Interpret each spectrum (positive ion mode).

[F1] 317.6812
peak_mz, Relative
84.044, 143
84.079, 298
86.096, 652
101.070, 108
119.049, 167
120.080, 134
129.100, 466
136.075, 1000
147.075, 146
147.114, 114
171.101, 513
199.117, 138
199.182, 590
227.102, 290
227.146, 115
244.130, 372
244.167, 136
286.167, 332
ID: By mass alone: 101.070 C4H9N2O+, 86.096 C5H12N+, 84.044 C4H6NO+. Possible markers: 86.096 (leucine or isoleucine immonium). No formula scored well. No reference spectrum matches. Observed at 1.7 min.

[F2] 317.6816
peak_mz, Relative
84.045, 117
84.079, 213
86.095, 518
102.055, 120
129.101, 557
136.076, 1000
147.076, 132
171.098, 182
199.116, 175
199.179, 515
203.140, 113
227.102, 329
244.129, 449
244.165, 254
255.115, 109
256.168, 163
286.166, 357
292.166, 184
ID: By mass alone: 102.055 C4H8NO2+, 86.095 C5H12N+, 84.045 C4H6NO+. Possible markers: 86.095 (leucine or isoleucine immonium). No formula scored well. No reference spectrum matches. Observed at 1.7 min.

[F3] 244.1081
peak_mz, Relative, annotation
86.096, 60, 
99.092, 48, 
110.065, 39, 
112.084, 49, 
117.056, 46, 
120.080, 172, 
129.048, 42, 
130.064, 1000, C9H8N+
132.077, 45, 
132.100, 61, 
144.980, 43, 
153.061, 37, 
158.103, 76, 
175.111, 54, 
181.095, 37, 
198.116, 55, 
211.118, 39, 
228.160, 39, 
ID: Likely formula C13H13N3O2 ([M+H]+, ion C13H14N3O2+). Estimated probability 0.82. Observed at 1.7 min.

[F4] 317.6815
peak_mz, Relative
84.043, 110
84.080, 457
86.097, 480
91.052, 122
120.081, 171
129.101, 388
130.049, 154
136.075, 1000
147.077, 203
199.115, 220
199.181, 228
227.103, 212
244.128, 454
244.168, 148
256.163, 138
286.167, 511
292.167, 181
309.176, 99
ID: By mass alone: 86.097 C5H12N+, 84.080 C5H10N+. Possible markers: 86.097 (leucine or isoleucine immonium), 84.080 (lysine or pipecolate immonium). No formula scored well. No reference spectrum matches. Observed at 1.7 min.

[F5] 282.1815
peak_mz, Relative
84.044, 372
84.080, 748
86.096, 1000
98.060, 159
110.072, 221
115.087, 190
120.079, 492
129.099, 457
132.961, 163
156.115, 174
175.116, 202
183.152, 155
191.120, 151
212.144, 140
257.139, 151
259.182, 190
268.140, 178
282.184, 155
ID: Ion formula probably C14H24N3O3+. Observed at 1.8 min.

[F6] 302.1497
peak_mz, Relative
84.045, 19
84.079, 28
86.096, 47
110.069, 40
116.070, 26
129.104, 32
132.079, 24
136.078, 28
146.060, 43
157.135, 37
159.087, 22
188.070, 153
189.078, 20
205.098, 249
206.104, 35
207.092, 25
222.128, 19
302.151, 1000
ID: Likely formula C16H19N3O3 ([M+H]+, ion C16H20N3O3+). Observed at 1.8 min.

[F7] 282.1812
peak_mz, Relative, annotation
84.078, 557, 
86.095, 1000, C5H12N+
107.049, 99, C7H7O+
110.071, 321, C5H8N3+
112.086, 108, C5H10N3+
120.080, 222, 
127.087, 91, C6H11N2O+
128.079, 119, 
129.101, 239, C6H13N2O+
136.073, 91, 
143.082, 94, 
148.056, 91, 
168.066, 97, 
179.158, 91, 
207.125, 97, 
215.146, 131, 
244.171, 139, 
255.983, 108, 
ID: Ion formula probably C14H24N3O3+. Estimated probability 0.55. Observed at 1.8 min.

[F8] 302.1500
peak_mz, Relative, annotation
84.079, 24, 
86.095, 115, C5H12N+
110.071, 39, C5H8N3+
125.069, 51, C6H9N2O+
129.102, 54, C6H13N2O+
130.062, 20, 
132.084, 29, 
146.061, 42, 
157.133, 183, 
158.134, 26, 
159.091, 56, C10H11N2+
185.128, 107, 
188.069, 201, C11H10NO2+
205.096, 318, C11H13N2O2+ (loss of C5H7NO)
206.100, 20, 
228.145, 27, 
256.149, 22, 
302.149, 1000, C16H20N3O3+ precursor
ID: Tentatively prolyltryptophan, O=C(O)C(Cc1c[nH]c2ccccc12)NC(=O)C1CCCN1 or a related isomer (C16H19N3O3, [M+H]+). Likely class: Carboxylic acids and derivatives. Estimated probability 0.50. Observed at 1.8 min.
Ranked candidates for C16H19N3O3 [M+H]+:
- prolyltryptophan, O=C(O)C(Cc1c[nH]c2ccccc12)NC(=O)C1CCCN1: 0.41
- other: 0.59

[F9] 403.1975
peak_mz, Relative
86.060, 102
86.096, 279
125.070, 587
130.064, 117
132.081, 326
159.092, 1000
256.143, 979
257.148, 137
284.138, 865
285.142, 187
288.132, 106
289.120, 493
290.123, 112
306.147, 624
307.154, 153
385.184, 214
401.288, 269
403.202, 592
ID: Precursor loses H2O to 385.184. By mass alone: 132.081 C9H10N+, 86.096 C5H12N+, 86.060 C4H8NO+. Possible markers: 86.096 (leucine or isoleucine immonium). Ranked ion formulas (unconfirmed): C20H27N4O5+ (score 0.43, explains 95%). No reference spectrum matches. Observed at 1.8 min.

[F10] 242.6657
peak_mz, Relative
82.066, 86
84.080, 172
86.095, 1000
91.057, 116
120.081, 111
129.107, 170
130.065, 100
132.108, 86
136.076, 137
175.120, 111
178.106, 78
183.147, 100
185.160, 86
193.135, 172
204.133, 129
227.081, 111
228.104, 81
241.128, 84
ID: No formula scored well. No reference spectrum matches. Observed at 1.8 min.

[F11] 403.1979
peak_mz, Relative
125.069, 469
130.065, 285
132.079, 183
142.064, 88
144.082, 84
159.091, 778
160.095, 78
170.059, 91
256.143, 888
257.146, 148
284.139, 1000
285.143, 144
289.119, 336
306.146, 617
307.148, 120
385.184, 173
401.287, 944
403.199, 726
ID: Precursor loses H2O to 385.184. By mass alone: 142.064 C10H8N+, 130.065 C9H8N+. Possible markers: 130.065 (indole methylene). No formula scored well. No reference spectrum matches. Observed at 1.8 min.

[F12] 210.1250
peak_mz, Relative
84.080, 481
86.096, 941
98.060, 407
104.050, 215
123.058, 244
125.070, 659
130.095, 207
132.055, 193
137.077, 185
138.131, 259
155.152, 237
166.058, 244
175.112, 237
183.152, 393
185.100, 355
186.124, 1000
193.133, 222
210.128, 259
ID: By mass alone: 98.060 C5H8NO+, 86.096 C5H12N+, 84.080 C5H10N+. Possible markers: 86.096 (leucine or isoleucine immonium), 84.080 (lysine or pipecolate immonium). No formula scored well. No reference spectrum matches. Observed at 1.8 min.

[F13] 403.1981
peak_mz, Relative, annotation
97.075, 69, C5H9N2+
125.071, 410, C6H9N2O+
130.063, 204, 
132.081, 151, C9H10N+
144.080, 86, C10H10N+
159.091, 808, C10H11N2+
170.058, 88, 
225.167, 82, 
256.144, 864, C15H18N3O+
257.147, 99, 
284.139, 950, C16H18N3O2+
285.141, 76, 
289.119, 282, C18H15N3O+•
306.146, 461, 
384.257, 90, 
385.186, 168, C20H25N4O4+ (loss of H2O)
401.288, 1000, 
403.198, 644, C20H27N4O5+ precursor
ID: Composition C20H27N4O5+; not identified further. Likely class: Carboxylic acids and derivatives. Estimated probability 0.99. Observed at 1.8 min.

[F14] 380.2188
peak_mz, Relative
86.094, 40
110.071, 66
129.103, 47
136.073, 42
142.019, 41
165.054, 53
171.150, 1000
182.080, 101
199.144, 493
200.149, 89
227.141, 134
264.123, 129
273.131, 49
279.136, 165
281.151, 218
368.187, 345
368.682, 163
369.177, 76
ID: Ion formula probably C19H30N3O5+. A better scan would help confirm this. Observed at 1.8 min.

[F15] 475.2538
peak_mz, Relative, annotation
86.095, 41, C5H12N+
129.101, 32, 
227.138, 62, 
245.187, 98, 
249.122, 1000, C13H17N2O3+
250.126, 129, 
251.084, 383, C20H11+
267.133, 117, 
301.108, 50, 
319.119, 40, 
360.689, 40, 
368.184, 149, C20H27NNaO4+
368.683, 100, 
369.678, 31, 
ID: Composition C22H36N4NaO6+; not identified further. A better scan would help confirm this. Estimated probability 0.91. Observed at 1.9 min.

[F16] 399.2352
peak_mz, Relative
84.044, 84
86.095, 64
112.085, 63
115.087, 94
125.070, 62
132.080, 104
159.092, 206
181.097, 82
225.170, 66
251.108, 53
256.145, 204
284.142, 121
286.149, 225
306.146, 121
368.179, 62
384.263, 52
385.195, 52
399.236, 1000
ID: By mass alone: 132.080 C9H10N+, 115.087 C5H11N2O+, 86.095 C5H12N+, 84.044 C4H6NO+. Possible markers: 86.095 (leucine or isoleucine immonium), 84.044 (glutamate or glutamine fragment). No formula scored well. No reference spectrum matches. Observed at 1.9 min.

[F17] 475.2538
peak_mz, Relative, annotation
86.096, 48, C5H12N+
227.138, 52, C11H19N2O3+
245.187, 35, 
249.121, 1000, 
250.124, 104, 
251.083, 307, 
252.078, 33, 
267.131, 155, 
368.183, 170, C20H27NNaO4+
368.687, 98, 
369.180, 46, C21H25N2O4+
ID: Composition C22H36N4NaO6+; not identified further. A better scan would help confirm this. Estimated probability 0.92. Observed at 1.9 min.

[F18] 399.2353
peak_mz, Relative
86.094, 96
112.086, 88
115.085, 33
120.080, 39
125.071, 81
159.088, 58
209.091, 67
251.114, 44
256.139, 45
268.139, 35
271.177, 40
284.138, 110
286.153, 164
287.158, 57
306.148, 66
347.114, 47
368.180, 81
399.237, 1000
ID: By mass alone: 125.071 C6H9N2O+. No formula scored well. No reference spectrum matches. Observed at 1.9 min.

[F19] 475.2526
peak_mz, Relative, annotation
86.096, 45, C5H12N+
227.136, 48, C9H20N2NaO3+
249.121, 1000, 
250.125, 126, 
251.083, 417, 
252.085, 40, 
265.099, 34, 
267.131, 177, 
360.661, 31, 
368.183, 182, C20H27NNaO4+
368.685, 91, 
ID: Composition C22H36N4NaO6+; not identified further. A better scan would help confirm this. Estimated probability 0.93. Observed at 1.9 min.

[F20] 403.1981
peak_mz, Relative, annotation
86.095, 58, C5H12N+
125.070, 169, C6H9N2O+
129.103, 66, 
130.067, 89, 
132.081, 119, C9H10N+
159.091, 344, C10H11N2+
183.147, 60, 
225.170, 114, C11H21N4O+
245.190, 57, C17H25O+
256.145, 439, C17H20O2+•
284.139, 376, 
285.143, 80, 
289.115, 91, C15H17N2O4+
306.145, 193, 
368.686, 77, 
385.188, 119, C20H25N4O4+ (loss of H2O)
401.286, 1000, 
403.199, 227, C20H27N4O5+ precursor
ID: Composition C20H27N4O5+; not identified further. Likely class: Carboxylic acids and derivatives. Estimated probability 0.99. Observed at 1.9 min.

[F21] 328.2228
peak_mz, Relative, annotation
84.078, 64, 
86.095, 484, C5H12N+
107.047, 352, C5H5N3+•
114.044, 46, 
116.069, 929, C5H10NO2+
117.075, 72, 
119.051, 77, 
136.075, 991, C8H10NO+
137.075, 45, 
185.165, 1000, C10H21N2O+
186.166, 58, 
213.160, 560, 
214.163, 40, 
221.092, 256, 
229.154, 68, C11H21N2O3+ (loss of C5H9NO)
254.129, 51, 
299.137, 213, 
300.139, 58, 
ID: Tentatively Ile-Val-Pro, CCC(C)C(N)C(=O)NC(C(=O)N1CCCC1C(=O)O)C(C)C or a related isomer (C16H29N3O4, [M+H]+). Likely class: Carboxylic acids and derivatives. Estimated probability 0.51. Observed at 1.9 min.
Ranked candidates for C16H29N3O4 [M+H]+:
- Val-Leu-Pro, CC(C)CC(NC(=O)C(N)C(C)C)C(=O)N1CCCC1C(=O)O: 0.17
- Val-Ile-Pro, CCC(C)C(NC(=O)C(N)C(C)C)C(=O)N1CCCC1C(=O)O: 0.11
- Ile-Val-Pro, CCC(C)C(N)C(=O)NC(C(=O)N1CCCC1C(=O)O)C(C)C: 0.09
- Leu-Val-Pro, CC(C)CC(N)C(=O)NC(C(=O)N1CCCC1C(=O)O)C(C)C: 0.07
- other: 0.56

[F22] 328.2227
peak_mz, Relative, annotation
84.079, 47, C5H10N+
86.096, 422, C5H12N+
91.052, 40, 
107.049, 182, C7H7O+
114.040, 62, 
116.070, 836, C5H10NO2+
117.076, 50, 
119.049, 84, C8H7O+
136.075, 690, C8H10NO+
137.078, 40, 
185.165, 1000, C10H21N2O+
186.170, 163, 
213.159, 540, C11H21N2O2+
214.164, 40, 
221.093, 208, 
229.156, 97, 
299.142, 136, 
303.064, 40, 
ID: Tentatively Ile-Val-Pro, CCC(C)C(N)C(=O)NC(C(=O)N1CCCC1C(=O)O)C(C)C or a related isomer (C16H29N3O4, [M+H]+). Likely class: Carboxylic acids and derivatives. Estimated probability 0.51. Observed at 1.9 min.
Ranked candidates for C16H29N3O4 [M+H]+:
- Val-Leu-Pro, CC(C)CC(NC(=O)C(N)C(C)C)C(=O)N1CCCC1C(=O)O: 0.17
- Val-Ile-Pro, CCC(C)C(NC(=O)C(N)C(C)C)C(=O)N1CCCC1C(=O)O: 0.11
- Ile-Val-Pro, CCC(C)C(N)C(=O)NC(C(=O)N1CCCC1C(=O)O)C(C)C: 0.09
- Leu-Val-Pro, CC(C)CC(N)C(=O)NC(C(=O)N1CCCC1C(=O)O)C(C)C: 0.07
- other: 0.56

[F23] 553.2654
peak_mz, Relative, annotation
86.058, 51, 
107.050, 104, C7H7O+
124.086, 184, C6H10N3+
136.075, 388, C8H10NO+
181.103, 86, 
193.095, 48, C10H13N2O2+
199.144, 52, C10H19N2O2+
209.100, 63, C8H17O6+
221.092, 158, C11H13N2O3+
227.139, 986, C11H19N2O3+
228.141, 91, 
229.100, 100, C18H13+
254.117, 55, C16H16NO2+
301.026, 59, 
327.134, 1000, C18H19N2O4+
328.136, 150, 
345.070, 105, C16H13N2O7+
435.274, 60, C26H35N4O2+
ID: Likely formula C29H36N4O7 ([M+H]+, ion C29H37N4O7+). Estimated probability 0.81. Observed at 1.9 min.

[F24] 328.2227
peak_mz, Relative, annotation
86.095, 396, C5H12N+
91.050, 62, C2H7N2O2+
107.048, 158, C7H7O+
114.040, 106, 
116.069, 1000, C5H10NO2+
117.070, 44, 
119.049, 62, C8H7O+
129.101, 68, C6H13N2O+
136.075, 647, C8H10NO+
137.079, 73, 
185.164, 837, C10H21N2O+
186.167, 52, 
213.159, 429, C11H21N2O2+
214.163, 64, 
221.092, 143, 
229.156, 38, 
299.138, 114, 
ID: Tentatively Ile-Val-Pro, CCC(C)C(N)C(=O)NC(C(=O)N1CCCC1C(=O)O)C(C)C or a related isomer (C16H29N3O4, [M+H]+). Likely class: Carboxylic acids and derivatives. Estimated probability 0.52. Observed at 1.9 min.
Ranked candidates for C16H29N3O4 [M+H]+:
- Val-Leu-Pro, CC(C)CC(NC(=O)C(N)C(C)C)C(=O)N1CCCC1C(=O)O: 0.29
- Val-Ile-Pro, CCC(C)C(NC(=O)C(N)C(C)C)C(=O)N1CCCC1C(=O)O: 0.14
- Ile-Val-Pro, CCC(C)C(N)C(=O)NC(C(=O)N1CCCC1C(=O)O)C(C)C: 0.06
- Leu-Val-Pro, CC(C)CC(N)C(=O)NC(C(=O)N1CCCC1C(=O)O)C(C)C: 0.05
- other: 0.46

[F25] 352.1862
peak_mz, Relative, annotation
84.960, 204, 
86.095, 236, C5H12N+
120.081, 96, 
136.073, 192, 
143.117, 1000, C7H15N2O+
171.112, 249, C8H15N2O2+
182.084, 364, C12H10N2+•
185.092, 162, C8H13N2O3+
253.115, 138, 
287.093, 95, 
301.106, 96, 
305.103, 130, 
311.092, 105, 
319.121, 103, 
329.093, 152, 
347.107, 304, 
350.174, 160, 
350.208, 382, 
ID: Ion formula probably C17H26N3O5+. Estimated probability 0.60. Observed at 1.9 min.
Ranked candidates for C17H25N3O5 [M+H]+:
- Gly-Leu-Tyr, CC(C)CC(NC(=O)CN)C(=O)NC(Cc1ccc(O)cc1)C(=O)O: 0.21
- Leu-Gly-Tyr, CC(C)CC(N)C(=O)NCC(=O)NC(Cc1ccc(O)cc1)C(=O)O: 0.06
- Gly-Ile-Tyr, CCC(C)C(NC(=O)CN)C(=O)NC(Cc1ccc(O)cc1)C(=O)O: 0.05
- other: 0.68

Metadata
Instrument: maXis
Study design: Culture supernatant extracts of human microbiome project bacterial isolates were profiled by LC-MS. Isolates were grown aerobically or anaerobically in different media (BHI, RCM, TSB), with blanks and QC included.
Sample metadata: run type: blank; method: C18 reverse phase, positive ESI, maXis Impact HD
Title: HMP cultures full set
Accession: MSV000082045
